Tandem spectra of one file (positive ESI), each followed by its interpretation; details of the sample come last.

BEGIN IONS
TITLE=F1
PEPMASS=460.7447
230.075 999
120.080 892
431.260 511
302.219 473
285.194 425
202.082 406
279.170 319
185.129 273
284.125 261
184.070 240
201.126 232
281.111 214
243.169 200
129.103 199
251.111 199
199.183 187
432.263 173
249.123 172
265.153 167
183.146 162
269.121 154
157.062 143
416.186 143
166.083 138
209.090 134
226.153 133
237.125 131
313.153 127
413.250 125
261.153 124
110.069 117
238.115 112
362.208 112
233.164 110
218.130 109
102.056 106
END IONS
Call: Low-mass fragments fit 120.080 C8H10N+. It comes off at 252 s.

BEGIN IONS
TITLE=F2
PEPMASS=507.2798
201.123 999 C9H17N2O3+
229.118 233 C10H17N2O4+
86.097 216 C5H12N+
120.081 182 C8H10N+
202.125 104
166.084 98
279.165 80 C10H23N4O5+
159.094 73
141.100 71
156.102 60 C8H14NO2+
251.117 53 C16H15N2O+
129.103 52
235.122 40 C16H15N2+
184.071 40 C7H10N3O3+
249.128 37
132.081 37
121.082 37
110.069 36
225.125 36
183.110 36
200.135 36
302.222 35
221.100 34
236.112 32
143.117 31
267.167 30
280.175 29
127.089 29
169.132 29
342.201 28
411.217 28
215.130 27
217.138 27
229.159 26
368.196 25
212.103 24
END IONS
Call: Likely formula C25H38N4O7 ([M+H]+, ion C25H39N4O7+). Confidence 0.82. It comes off at 259 s.
Structure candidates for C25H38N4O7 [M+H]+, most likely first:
  CC(C)CC(NC(=O)C(NC(=O)C(N)CCC(=O)O)C(C)C)C(=O)NC(Cc1ccccc1)C(=O)O: 14%
  not listed: 86%

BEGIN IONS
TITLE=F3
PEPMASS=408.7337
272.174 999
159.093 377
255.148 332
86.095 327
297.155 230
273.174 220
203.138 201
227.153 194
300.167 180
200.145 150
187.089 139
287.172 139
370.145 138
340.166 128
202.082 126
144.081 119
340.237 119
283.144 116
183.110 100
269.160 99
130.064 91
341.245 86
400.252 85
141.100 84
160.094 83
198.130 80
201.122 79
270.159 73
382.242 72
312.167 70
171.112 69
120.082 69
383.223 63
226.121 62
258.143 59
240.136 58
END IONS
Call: Low-mass fragments fit 144.081 C10H10N+. It comes off at 257 s.

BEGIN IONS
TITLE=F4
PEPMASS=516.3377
143.118 999 C7H15N2O+
215.139 665 C10H19N2O3+
233.149 610 C10H21N2O4+
187.146 492
120.080 449 C8H10N+
171.111 422
284.197 313 C14H26N3O3+
86.098 298
229.155 256 C11H21N2O3+
216.141 240
155.082 217 C7H11N2O2+
159.090 216
385.242 195 C18H33N4O5+
197.127 189 C8H15N5O+•
127.087 167 C6H11N2O+
235.120 166 C13H17NO3+•
136.074 154 C6H8N4+•
328.226 140 C21H30NO2+
142.124 138
110.070 128 C5H8N3+
243.125 116 C15H17NO2+•
130.066 107
146.061 107 C9H8NO+
171.075 106
160.091 100
268.164 96
272.175 96 C16H22N3O+
211.174 95
169.142 93
152.110 92
187.090 91
195.079 91 C14H11O+
227.156 91
258.154 90
367.232 89 C18H31N4O4+
115.053 86 C9H7+
END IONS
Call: Tentative composition C24H46N5O7+. Confidence 0.62. It comes off at 250 s.
Structure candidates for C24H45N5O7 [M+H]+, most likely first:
  CCC(C)C(N)C(=O)NC(CC(C)C)C(=O)NC(C(=O)NC(C)C(=O)NC(C(=O)O)C(C)C)C(C)O: 14%
  not listed: 86%

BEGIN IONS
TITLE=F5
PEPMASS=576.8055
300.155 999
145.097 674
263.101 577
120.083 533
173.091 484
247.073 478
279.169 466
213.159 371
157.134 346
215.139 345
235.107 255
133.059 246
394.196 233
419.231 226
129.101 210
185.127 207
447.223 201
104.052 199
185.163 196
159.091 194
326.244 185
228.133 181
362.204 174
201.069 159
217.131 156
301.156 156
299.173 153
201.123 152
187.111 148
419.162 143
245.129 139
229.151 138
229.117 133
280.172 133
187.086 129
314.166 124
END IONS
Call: Low-mass fragments fit 173.091 C7H13N2O3+, 159.091 C10H11N2+, 145.097 C6H13N2O2+. It comes off at 254 s.

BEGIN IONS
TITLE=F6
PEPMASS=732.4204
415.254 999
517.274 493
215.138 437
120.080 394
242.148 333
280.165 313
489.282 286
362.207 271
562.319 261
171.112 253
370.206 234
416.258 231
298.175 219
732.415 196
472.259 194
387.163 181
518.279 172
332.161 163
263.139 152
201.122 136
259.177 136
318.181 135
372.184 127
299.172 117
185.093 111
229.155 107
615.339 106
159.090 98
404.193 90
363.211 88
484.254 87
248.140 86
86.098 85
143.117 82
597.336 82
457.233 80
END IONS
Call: Low-mass fragments fit 171.112 C8H15N2O2+, 143.117 C7H15N2O+, 120.080 C8H10N+. It comes off at 250 s.

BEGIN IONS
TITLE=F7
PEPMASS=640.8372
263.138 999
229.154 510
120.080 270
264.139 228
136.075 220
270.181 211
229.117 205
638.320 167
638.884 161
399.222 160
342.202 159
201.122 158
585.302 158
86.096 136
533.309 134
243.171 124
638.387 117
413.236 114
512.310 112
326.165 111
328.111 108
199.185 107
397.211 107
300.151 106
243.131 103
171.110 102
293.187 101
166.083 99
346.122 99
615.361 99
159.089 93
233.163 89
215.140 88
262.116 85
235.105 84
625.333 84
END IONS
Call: Low-mass fragments fit 136.075 C8H10NO+, 120.080 C8H10N+, 86.096 C5H12N+. It comes off at 252 s.

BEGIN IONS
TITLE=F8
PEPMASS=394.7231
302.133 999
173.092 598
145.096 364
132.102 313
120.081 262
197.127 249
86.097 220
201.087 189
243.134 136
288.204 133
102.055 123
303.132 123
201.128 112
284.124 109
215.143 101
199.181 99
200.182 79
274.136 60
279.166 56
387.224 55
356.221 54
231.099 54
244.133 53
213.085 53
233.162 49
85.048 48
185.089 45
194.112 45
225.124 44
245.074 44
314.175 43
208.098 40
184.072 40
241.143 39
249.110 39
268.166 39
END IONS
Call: Low-mass fragments fit 145.096 C6H13N2O2+, 132.102 C6H14NO2+, 102.055 C4H8NO2+, 86.097 C5H12N+. It comes off at 251 s.

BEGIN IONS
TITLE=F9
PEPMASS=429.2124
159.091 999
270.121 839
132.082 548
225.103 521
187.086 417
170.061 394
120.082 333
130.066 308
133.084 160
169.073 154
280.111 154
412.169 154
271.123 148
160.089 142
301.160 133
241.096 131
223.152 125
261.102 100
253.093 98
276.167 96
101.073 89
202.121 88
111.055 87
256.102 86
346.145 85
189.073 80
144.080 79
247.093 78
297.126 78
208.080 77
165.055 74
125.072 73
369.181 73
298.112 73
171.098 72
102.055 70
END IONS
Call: Tentative composition C22H29N4O5+. It comes off at 257 s.

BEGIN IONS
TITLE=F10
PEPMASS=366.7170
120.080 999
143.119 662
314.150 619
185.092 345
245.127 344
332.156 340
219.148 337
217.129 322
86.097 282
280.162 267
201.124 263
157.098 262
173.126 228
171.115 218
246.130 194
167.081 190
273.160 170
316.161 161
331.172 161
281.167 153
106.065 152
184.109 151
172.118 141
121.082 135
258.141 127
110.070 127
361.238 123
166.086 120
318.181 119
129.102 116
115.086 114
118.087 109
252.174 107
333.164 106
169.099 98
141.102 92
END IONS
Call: Low-mass fragments fit 141.102 C7H13N2O+, 129.102 C6H13N2O+, 120.080 C8H10N+, 115.086 C5H11N2O+, 106.065 C7H8N+, 86.097 C5H12N+. It comes off at 256 s.

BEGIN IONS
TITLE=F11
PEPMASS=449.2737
120.081 999 C8H10N+
143.117 941 C7H15N2O+
159.090 721 C10H11N2+
170.061 509
263.135 381 C9H19N4O5+
302.148 367 C16H20N3O3+
86.097 341 C5H12N+
171.115 322
110.071 316 C5H8N3+
121.086 207
188.072 191
201.084 170
166.086 165 C9H12NO2+
102.056 154
130.070 149
129.100 148
185.103 147 C7H13N4O2+
387.221 141
103.053 137 C8H7+
217.130 129
267.107 128 C11H15N4O4+
221.101 119
213.102 113 C13H13N2O+
285.130 110 C12H19N3O5+•
279.174 109 C20H23O+
146.061 108
295.130 107
132.099 102
424.776 102
101.090 101
147.112 101 C6H15N2O2+
239.120 101
180.078 99
231.113 98 C13H15N2O2+
373.133 98
264.143 97
END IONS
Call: Likely formula C23H36N4O5 ([M+H]+, ion C23H37N4O5+). Class: Polypeptides. A better scan would help confirm this. Confidence 0.86. It comes off at 255 s.

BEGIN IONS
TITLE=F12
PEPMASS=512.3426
155.082 999 C7H11N2O2+
127.087 680 C6H11N2O+
268.164 318 C13H22N3O3+
120.080 296 C8H10N+
240.169 245
215.141 238 C13H17N3+•
229.154 148 C11H21N2O3+
381.250 140 C19H33N4O4+
159.090 139
211.143 121 C11H19N2O2+
129.101 98
269.174 97 C15H25O4+
143.119 96
183.150 94
156.086 94
223.149 90
245.186 84 C12H25N2O3+
201.121 76
110.071 74 C5H8N3+
136.074 73
353.253 71 C18H33N4O3+
196.095 70
284.202 68
250.158 66 C18H20N+
197.128 63 C10H17N2O2+
272.178 61
233.144 57
86.098 55
142.126 54
244.135 51
175.117 50
247.111 50 C18H15O+
157.099 50
169.127 49
213.161 48
195.151 48
END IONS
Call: Likely formula C25H45N5O6 ([M+H]+, ion C25H46N5O6+). Confidence 0.71. It comes off at 249 s.

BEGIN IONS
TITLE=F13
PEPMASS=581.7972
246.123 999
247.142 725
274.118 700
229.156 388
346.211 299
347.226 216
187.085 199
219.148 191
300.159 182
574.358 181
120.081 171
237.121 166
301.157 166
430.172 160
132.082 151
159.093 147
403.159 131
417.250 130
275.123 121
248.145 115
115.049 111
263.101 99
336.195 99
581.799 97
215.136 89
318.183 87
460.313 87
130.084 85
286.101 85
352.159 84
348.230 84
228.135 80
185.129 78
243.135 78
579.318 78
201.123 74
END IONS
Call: Low-mass fragments fit 120.081 C8H10N+. It comes off at 254 s.

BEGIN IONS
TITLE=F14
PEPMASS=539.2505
120.081 999 C8H10N+
263.138 867 C14H19N2O3+
136.076 411 C8H10NO+
166.086 329 C9H12NO2+
249.123 230 C13H17N2O3+
264.143 125
173.128 109 C8H17N2O2+
229.154 109 C11H21N2O3+
86.096 99 C5H12N+
157.133 97 C8H17N2O+
159.091 95 C10H11N2+
121.085 94
231.113 91 C13H15N2O2+
204.101 88 C12H14NO2+
110.069 84
186.092 76
217.092 70 C7H13N4O4+
197.126 68
219.148 67 C13H19N2O+
143.115 64
129.104 62
201.122 62 C9H17N2O3+
199.178 61
227.118 51 C14H15N2O+
169.131 50
241.116 49
170.053 47
215.140 47
273.140 46 C7H21N4O7+
417.217 46 C26H29N2O3+
235.142 46
325.158 46 C24H21O+
196.100 45
227.099 45
150.062 44
506.207 43
END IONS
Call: Tentative composition C28H35N4O7+. A better scan would help confirm this. Confidence 0.76. It comes off at 255 s.

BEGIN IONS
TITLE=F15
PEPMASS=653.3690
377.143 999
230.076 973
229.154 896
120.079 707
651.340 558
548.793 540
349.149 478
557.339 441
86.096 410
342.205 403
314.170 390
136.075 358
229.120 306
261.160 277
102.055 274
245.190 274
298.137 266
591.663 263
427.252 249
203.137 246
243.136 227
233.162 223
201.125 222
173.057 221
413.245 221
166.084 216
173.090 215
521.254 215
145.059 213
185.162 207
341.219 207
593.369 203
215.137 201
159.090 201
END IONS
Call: Low-mass fragments fit 102.055 C4H8NO2+, 86.096 C5H12N+. It comes off at 256 s.

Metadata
Sample origin: Homo sapiens
Instrument: maXis
Preparation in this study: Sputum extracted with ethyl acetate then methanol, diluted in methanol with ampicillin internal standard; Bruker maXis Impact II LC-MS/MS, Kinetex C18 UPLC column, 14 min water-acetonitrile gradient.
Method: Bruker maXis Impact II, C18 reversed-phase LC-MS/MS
Extract: ethyl acetate and methanol
Material: sputum
Clinical group: cystic fibrosis
Title: Longitudinal CF Sputum Samples
Repository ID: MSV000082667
